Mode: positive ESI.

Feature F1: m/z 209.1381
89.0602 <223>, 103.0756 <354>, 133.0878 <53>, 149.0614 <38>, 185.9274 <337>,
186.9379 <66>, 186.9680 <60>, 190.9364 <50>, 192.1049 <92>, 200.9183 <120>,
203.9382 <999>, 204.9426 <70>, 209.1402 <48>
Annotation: Ion formula C9H21O5+; adduct and structure open. Some main peaks are unassigned, so the spectrum may be mixed. Elutes at 17 s.

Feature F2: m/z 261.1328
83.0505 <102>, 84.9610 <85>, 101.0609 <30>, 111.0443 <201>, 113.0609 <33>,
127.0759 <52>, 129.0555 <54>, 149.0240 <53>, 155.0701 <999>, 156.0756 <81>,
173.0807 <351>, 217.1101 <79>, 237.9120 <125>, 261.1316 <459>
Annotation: Probably not a sample metabolite as such: magnesium adduct ion, MgC12H19N3O2+. Confidence 0.65. Elutes at 15 s.

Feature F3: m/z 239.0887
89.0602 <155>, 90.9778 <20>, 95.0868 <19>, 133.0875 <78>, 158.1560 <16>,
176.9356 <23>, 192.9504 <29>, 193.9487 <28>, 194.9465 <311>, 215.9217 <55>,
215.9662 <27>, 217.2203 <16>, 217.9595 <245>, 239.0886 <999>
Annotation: Tentative composition C10H16NaO5+. Another ion of the same compound would help confirm this. Elutes at 17 s.

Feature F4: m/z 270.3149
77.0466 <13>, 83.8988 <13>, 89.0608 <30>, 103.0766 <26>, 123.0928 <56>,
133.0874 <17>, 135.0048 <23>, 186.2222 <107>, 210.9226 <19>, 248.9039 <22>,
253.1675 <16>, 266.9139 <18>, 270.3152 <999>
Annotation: Ion formula C18H40N+; adduct and structure open. This scan alone may not settle the call. Elutes at 17 s.

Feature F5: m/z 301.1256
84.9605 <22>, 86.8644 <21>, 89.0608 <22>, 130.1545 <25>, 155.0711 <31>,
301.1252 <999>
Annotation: Tentative composition C12H22NaO7+. This scan alone may not settle the call. Elutes at 14 s.

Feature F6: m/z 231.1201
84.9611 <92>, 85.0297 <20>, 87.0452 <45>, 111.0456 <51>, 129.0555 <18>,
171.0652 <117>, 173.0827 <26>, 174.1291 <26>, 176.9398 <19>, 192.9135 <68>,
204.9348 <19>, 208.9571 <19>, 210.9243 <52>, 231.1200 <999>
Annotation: Tentative composition C9H20NaO5+. This scan alone may not settle the call. Elutes at 16 s.

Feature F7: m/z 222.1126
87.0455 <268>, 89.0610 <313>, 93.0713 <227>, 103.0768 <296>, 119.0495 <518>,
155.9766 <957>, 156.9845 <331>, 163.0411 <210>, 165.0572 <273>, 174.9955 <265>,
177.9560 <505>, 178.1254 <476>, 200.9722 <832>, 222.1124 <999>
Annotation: Ion formula C12H16NO3+; adduct and structure open. This scan alone may not settle the call. Elutes at 16 s.

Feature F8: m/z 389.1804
83.0498 <82> C5H7O+, 111.0442 <169> C6H7O2+, 127.0756 <45> C7H11O2+, 129.0545 <39>, 149.0233 <709> C8H5O3+,
155.0701 <999> C8H11O3+, 156.0737 <116>, 167.0336 <80> C8H7O4+, 173.0807 <318> C8H13O4+, 217.1069 <180> C10H17O5+,
345.1536 <57> C16H25O8+, 389.1801 <400> precursor
Annotation: [M+H]+ of C18H28O9; best candidate, uncertain: 1,4,7,14,17-pentaoxacyclotricosane-8,13,18,23-tetrone, O=C1CCCCC(=O)OCCOC(=O)CCCCC(=O)OCCOCCO1. Confidence 0.65. Elutes at 14 s.
Candidates for C18H28O9 [M+H]+, with the chance of each: 1,4,7,14,17-pentaoxacyclotricosane-8,13,18,23-tetrone, O=C1CCCCC(=O)OCCOC(=O)CCCCC(=O)OCCOCCO1 (65%) | none of these (35%)

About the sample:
Instrument: Q Exactive
Preparation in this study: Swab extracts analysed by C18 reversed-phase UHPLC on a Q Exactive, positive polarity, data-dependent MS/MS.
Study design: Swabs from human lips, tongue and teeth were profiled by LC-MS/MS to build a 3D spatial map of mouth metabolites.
Method: C18 RP-UHPLC, Q Exactive, positive mode
Run type: standard
Data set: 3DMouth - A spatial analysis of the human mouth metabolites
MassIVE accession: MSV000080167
